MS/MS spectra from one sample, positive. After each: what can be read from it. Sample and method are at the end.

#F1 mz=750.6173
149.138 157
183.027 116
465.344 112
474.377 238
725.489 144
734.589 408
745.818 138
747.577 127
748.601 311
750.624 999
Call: Tentative composition C45H84NO7+. A better scan would help confirm this. Elutes at 11.5 min.

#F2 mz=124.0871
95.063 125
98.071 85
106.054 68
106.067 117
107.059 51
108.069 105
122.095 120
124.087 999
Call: Ion C6H10N3+, likely [M+H]+ of C6H9N3; structure open. Elutes at 12.3 min.

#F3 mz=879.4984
263.244 73
283.021 379
286.992 999 C8H9NaO8P+
287.997 88
304.081 76
461.209 99
575.499 289
576.498 199
577.509 100
879.496 720
Call: Tentatively the lipid PI 36:5 (C45H77O13P, [M+Na]+). Elutes at 12.2 min.

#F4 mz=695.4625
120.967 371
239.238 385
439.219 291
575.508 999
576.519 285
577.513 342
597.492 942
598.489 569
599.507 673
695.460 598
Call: Tentative composition C37H69NaO8P+. Much of the strong signal is not assigned to this ion. Elutes at 12.1 min.

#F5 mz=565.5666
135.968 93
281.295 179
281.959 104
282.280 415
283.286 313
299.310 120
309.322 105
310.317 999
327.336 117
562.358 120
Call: Tentative composition C36H73N2O2+. Much of the strong signal is not assigned to this ion. Elutes at 11.5 min.

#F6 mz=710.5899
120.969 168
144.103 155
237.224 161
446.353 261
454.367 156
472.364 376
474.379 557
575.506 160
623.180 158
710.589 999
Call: Tentative composition C42H80NO7+. Elutes at 10.9 min.

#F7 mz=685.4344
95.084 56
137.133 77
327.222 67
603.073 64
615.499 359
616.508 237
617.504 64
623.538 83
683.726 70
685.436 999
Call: Tentative composition C42H63NaO4P+. Another ion of the same compound would help confirm this. Elutes at 10.6 min.

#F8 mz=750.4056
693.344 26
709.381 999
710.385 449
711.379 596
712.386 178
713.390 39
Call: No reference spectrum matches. Candidate ion formulas, none certain: C39H60NO13+ 0.21. Elutes at 11.7 min.

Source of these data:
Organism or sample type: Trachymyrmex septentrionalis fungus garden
Acquired on: maXis
Study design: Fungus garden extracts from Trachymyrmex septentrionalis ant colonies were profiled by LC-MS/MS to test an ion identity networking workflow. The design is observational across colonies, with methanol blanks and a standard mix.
Method: reverse phase C18, ESI positive, maXis Q-TOF
Latitude and longitude as deposited: 34.68 N, 78.60 W
Extract: dichloromethane-methanol 2:1
Material: fungus garden
Title: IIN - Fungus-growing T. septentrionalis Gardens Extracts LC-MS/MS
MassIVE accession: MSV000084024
